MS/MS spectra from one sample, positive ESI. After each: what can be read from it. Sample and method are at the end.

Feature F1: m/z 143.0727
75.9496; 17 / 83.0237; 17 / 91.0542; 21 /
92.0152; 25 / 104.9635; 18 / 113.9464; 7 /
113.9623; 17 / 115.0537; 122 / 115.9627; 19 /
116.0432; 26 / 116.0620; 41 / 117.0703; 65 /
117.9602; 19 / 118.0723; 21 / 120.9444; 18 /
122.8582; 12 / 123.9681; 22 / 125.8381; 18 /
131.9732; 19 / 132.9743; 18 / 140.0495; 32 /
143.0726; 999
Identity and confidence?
Losses from the precursor: HCN to 116.0620. Small ions: 115.0537 C9H7+. Formula: undetermined. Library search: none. RT = 2.2 min

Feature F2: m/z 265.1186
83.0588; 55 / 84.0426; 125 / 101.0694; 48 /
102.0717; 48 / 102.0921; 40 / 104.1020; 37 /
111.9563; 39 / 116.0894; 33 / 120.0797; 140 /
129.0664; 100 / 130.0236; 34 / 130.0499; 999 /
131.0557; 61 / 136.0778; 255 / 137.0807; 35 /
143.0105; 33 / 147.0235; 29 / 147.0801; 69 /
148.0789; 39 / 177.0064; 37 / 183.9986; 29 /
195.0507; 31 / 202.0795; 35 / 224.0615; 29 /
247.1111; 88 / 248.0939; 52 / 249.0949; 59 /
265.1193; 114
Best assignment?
Tentatively Phenylacetylglutamine, NC(=O)CCC(NC(=O)Cc1ccccc1)C(=O)O (C13H16N2O4, [M+H]+). Likely class: Carboxylic acids and derivatives. This scan alone may not settle the call. (p = 0.52). RT = 2.6 min.
Possible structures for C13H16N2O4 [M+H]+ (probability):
- Phenylacetylglutamine, NC(=O)CCC(NC(=O)Cc1ccccc1)C(=O)O 0.52
- other 0.48
Assigned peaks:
- 265.1193 C13H17N2O4+ precursor
- 147.0801 C10H11O+
- 130.0499 C5H8NO3+
- 129.0664 C5H9N2O2+

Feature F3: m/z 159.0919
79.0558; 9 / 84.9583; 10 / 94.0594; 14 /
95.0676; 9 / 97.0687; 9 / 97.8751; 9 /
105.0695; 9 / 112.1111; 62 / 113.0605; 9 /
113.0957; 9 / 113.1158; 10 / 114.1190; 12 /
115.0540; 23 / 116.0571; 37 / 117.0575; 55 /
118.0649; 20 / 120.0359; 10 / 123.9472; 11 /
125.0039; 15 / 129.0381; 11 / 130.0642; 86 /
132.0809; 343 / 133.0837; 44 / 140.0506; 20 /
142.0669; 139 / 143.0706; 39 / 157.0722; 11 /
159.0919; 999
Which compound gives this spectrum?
C10H11N2+; most likely C10H10N2 as [M+H]+. No structure assigned. This scan alone may not settle the call. (p = 0.80). RT = 2.2 min.
Possible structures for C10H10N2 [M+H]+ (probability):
- 1,2,3,4-tetrahydropyrrolo[2,3-b]indole, c1ccc2c3c([nH]c2c1)NCC3 0.34
- 3-(aziridin-2-yl)-1H-indole, c1ccc2c(C3CN3)c[nH]c2c1 0.05
- 2-(1H-indol-3-yl)ethanimine, N=CCc1c[nH]c2ccccc12 0.03
- other 0.58
Assigned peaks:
- 159.0919 C10H11N2+ precursor
- 132.0809 C9H10N+ loss of HCN
- 130.0642 C9H8N+ loss of CH3N
- 118.0649 C8H8N+ loss of C2H3N
- 117.0575 C8H7N+•
- 115.0540 C9H7+ loss of CH4N2

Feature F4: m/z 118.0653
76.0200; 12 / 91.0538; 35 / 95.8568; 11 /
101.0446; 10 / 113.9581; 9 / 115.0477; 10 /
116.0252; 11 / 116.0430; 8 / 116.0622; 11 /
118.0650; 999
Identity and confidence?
Best ion formula, uncertain: C8H8N+. RT = 2.1 min

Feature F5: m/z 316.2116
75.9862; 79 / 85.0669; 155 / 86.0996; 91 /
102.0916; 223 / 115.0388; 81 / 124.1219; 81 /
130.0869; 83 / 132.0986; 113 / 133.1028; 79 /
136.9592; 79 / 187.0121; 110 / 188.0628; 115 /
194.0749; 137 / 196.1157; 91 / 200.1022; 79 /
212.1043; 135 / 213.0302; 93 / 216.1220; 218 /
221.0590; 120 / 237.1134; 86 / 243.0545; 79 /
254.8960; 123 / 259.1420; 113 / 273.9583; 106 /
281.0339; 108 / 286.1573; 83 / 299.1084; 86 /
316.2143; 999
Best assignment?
Small ions: 130.0869 C6H12NO2+, 115.0388 C5H7O3+, 102.0916 C5H12NO+. Formula: undetermined. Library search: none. RT = 2.4 min

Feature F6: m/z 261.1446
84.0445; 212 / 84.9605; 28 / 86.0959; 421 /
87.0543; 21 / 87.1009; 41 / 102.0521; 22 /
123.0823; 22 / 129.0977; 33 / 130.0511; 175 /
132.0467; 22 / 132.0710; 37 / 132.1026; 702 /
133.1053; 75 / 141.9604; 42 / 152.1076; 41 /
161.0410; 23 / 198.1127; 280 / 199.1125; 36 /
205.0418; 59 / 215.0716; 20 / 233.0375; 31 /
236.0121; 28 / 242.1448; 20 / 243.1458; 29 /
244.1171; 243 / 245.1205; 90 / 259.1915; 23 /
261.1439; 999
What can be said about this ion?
[M+H]+ of C11H20N2O5; a weak lead is gamma-Glutamylleucine, CC(C)CC(NC(=O)CCC(N)C(=O)O)C(=O)O or something close to it. Likely class: Carboxylic acids and derivatives. (p = 0.54). RT = 2.2 min.
Possible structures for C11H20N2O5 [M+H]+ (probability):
- gamma-Glutamylleucine, CC(C)CC(NC(=O)CCC(N)C(=O)O)C(=O)O 0.54
- gamma-Glu-Ile, CCC(C)C(NC(=O)CCC(N)C(=O)O)C(=O)O 0.15
- 2-[[(4S)-4-amino-4-carboxybutanoyl]amino]hexanoic acid, CCCCC(NC(=O)CCC(N)C(=O)O)C(=O)O 0.08
- other 0.23
Assigned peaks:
- 261.1439 C11H21N2O5+ precursor
- 244.1171 C11H18NO5+ loss of NH3
- 198.1127 C10H16NO3+ loss of CH5NO2
- 152.1076 C9H14NO+
- 132.1026 C6H14NO2+
- 86.0959 C5H12N+
- 84.0445 C4H6NO+

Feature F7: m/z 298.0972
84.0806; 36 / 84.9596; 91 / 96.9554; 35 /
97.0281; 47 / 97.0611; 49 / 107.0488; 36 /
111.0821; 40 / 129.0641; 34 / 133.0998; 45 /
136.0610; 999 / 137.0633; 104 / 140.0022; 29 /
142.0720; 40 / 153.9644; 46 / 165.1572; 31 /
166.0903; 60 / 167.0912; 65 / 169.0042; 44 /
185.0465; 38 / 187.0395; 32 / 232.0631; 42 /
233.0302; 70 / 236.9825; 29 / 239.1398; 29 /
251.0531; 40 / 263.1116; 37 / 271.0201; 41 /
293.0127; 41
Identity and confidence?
C11H16N5O3S+; most likely C11H15N5O3S as [M+H]+. No structure assigned. (p = 0.88). RT = 2.3 min.
Possible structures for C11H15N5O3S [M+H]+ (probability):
- 5'-methylthioadenosine, CSCC1OC(n2cnc3c(N)ncnc32)C(O)C1O 0.16
- other 0.84
Assigned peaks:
- 136.0610 C5H6N5+
- 97.0281 C5H5O2+

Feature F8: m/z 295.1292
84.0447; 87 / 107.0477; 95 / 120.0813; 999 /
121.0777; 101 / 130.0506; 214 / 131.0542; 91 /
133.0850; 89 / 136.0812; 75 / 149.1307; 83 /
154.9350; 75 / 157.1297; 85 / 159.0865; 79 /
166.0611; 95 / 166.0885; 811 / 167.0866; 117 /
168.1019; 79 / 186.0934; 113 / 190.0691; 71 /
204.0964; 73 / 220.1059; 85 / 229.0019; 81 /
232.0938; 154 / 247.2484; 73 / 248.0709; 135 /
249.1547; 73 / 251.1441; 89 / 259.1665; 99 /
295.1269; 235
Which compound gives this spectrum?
Tentatively Glutamylphenylalanine, NC(CCC(=O)NC(Cc1ccccc1)C(=O)O)C(=O)O (C14H18N2O5, [M+H]+). RT = 2.4 min

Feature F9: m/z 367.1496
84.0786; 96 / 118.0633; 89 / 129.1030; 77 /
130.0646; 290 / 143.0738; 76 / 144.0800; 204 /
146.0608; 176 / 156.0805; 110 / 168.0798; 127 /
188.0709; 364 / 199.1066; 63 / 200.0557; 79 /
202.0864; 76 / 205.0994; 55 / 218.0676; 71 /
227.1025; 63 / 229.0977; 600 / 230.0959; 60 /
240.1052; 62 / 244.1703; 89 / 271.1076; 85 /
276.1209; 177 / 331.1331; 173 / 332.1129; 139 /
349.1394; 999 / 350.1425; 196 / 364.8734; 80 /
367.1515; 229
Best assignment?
Likely 1-beta-D-Glucopyranosyl-L-tryptophan, NC(Cc1cn(C2OC(CO)C(O)C(O)C2O)c2ccccc12)C(=O)O or a close isomer (C17H22N2O7, [M+H]+). (p = 0.81). RT = 2.1 min.
Possible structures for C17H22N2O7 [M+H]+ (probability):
- Tryptophan 2-C-mannoside, NC(Cc1c(C2OC(CO)C(O)C(O)C2O)[nH]c2ccccc12)C(=O)O 0.30
- 1-beta-D-Glucopyranosyl-L-tryptophan, NC(Cc1cn(C2OC(CO)C(O)C(O)C2O)c2ccccc12)C(=O)O 0.22
- O=C(O)C1Cc2c([nH]c3ccccc23)C(C(O)C(O)C(O)C(O)CO)N1 0.03
- other 0.45
Assigned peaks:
- 367.1515 C17H23N2O7+ precursor
- 349.1394 C17H21N2O6+ loss of H2O
- 332.1129 C17H18NO6+ loss of H2O + NH3
- 271.1076 C15H15N2O3+ loss of C2H8O4
- 229.0977 C13H13N2O2+
- 227.1025 C10H15N2O4+
- 202.0864 C12H12NO2+
- 200.0557 C8H10NO5+
- 188.0709 C11H10NO2+
- 156.0805 C11H10N+
- 146.0608 C9H8NO+
- 144.0800 C10H10N+
- 130.0646 C9H8N+
- 129.1030 C6H13N2O+

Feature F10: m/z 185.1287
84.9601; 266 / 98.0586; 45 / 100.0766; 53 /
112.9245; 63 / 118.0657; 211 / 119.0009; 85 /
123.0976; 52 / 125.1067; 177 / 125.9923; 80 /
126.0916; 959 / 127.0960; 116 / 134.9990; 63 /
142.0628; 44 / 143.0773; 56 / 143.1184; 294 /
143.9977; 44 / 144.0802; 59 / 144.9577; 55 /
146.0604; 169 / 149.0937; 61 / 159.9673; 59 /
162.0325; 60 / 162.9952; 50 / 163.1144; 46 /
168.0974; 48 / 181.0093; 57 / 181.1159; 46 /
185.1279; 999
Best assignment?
C9H17N2O2+; most likely C9H16N2O2 as [M+H]+. No structure assigned. (p = 0.90). RT = 2.2 min.
Possible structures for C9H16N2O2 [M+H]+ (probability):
- N-[3-(2-oxopyrrolidin-1-yl)propyl]acetamide, CC(=O)NCCCN1CCCC1=O 0.39
- other 0.61
Assigned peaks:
- 185.1279 C9H17N2O2+ precursor
- 143.1184 C7H15N2O+ loss of C2H2O
- 126.0916 C7H12NO+ loss of C2H5NO
- 125.1067 C7H13N2+ loss of C2H4O2
- 118.0657 C8H8N+ loss of CH9NO2
- 100.0766 C5H10NO+ loss of C4H7NO

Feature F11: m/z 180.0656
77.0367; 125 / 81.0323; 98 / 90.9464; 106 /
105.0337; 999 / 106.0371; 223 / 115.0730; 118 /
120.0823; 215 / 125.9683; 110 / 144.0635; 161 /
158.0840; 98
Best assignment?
The ion is C9H10NO3+. This scan alone may not settle the call. RT = 2.5 min

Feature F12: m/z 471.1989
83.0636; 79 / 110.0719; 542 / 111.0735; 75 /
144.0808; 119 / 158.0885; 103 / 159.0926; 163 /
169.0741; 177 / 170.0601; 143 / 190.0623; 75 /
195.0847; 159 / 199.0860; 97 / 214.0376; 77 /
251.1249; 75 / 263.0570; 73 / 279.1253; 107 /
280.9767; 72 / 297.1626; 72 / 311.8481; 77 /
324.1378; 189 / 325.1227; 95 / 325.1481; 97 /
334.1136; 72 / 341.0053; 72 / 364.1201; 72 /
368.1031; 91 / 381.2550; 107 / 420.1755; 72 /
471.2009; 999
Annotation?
Best ion formula, uncertain: C22H27N6O6+. (p = 0.58). RT = 2.1 min.
Possible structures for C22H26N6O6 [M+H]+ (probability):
- NC(Cc1cnc[nH]1)C(=O)NC(Cc1c[nH]c2ccccc12)C(=O)NC(CCC(=O)O)C(=O)O 0.11
- NC(Cc1cnc[nH]1)C(=O)NC(CCC(=O)O)C(=O)NC(Cc1c[nH]c2ccccc12)C(=O)O 0.04
- COC(=O)C(CC(=O)O)NC(=O)C(Cc1cnc[nH]1)NC(=O)C(N)Cc1c[nH]c2ccccc12 (in silico) 0.04
- other 0.81
Assigned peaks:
- 471.2009 C22H27N6O6+ precursor
- 420.1755 C18H24N6O6+•
- 334.1136 C14H16N5O5+
- 324.1378 C21H16N4+•
- 279.1253 C18H17NO2+•
- 251.1249 C10H15N6O2+
- 214.0376 C11H6N2O3+•
- 199.0860 C12H11N2O+
- 190.0623 C11H10O3+•
- 170.0601 C11H8NO+
- 169.0741 C8H11NO3+•
- 159.0926 C10H11N2+
- 144.0808 C10H10N+
- 110.0719 C5H8N3+

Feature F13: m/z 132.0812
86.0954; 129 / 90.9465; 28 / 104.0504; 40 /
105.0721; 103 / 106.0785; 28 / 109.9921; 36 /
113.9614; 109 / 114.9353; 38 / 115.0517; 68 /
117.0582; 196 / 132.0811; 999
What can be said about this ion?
The ion is C9H10N+. This scan alone may not settle the call. RT = 2.2 min

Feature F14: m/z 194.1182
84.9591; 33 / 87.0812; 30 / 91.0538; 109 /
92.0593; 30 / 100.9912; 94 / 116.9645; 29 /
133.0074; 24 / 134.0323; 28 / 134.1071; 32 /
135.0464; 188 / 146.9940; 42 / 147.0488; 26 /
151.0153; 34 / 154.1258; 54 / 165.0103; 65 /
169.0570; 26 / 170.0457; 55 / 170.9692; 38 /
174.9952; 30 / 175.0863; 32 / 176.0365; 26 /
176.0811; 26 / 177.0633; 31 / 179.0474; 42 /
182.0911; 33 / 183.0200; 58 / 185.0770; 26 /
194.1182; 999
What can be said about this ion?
Best ion formula, uncertain: C11H16NO2+. This scan alone may not settle the call. RT = 2.5 min

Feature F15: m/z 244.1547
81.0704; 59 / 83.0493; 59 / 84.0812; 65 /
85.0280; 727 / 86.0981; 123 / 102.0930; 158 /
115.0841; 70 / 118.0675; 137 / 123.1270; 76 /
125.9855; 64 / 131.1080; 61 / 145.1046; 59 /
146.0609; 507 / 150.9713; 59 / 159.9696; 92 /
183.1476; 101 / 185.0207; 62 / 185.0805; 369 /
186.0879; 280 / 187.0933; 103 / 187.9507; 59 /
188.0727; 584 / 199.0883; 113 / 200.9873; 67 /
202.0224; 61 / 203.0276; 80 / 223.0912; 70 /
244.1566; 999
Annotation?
Losses from the precursor: C3H9N to 185.0805. Small ions: 85.0280 C4H5O2+, 84.0812 C5H10N+, 83.0493 C5H7O+, 81.0704 C6H9+. Formula: undetermined. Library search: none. RT = 2.4 min

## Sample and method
Sample origin: Homo sapiens
Instrument: maXis 4G
Preparation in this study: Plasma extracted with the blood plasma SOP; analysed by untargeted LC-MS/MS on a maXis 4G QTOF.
Material: blood plasma
Clinical group: healthy
Dataset: Nobel twin study blood plasma
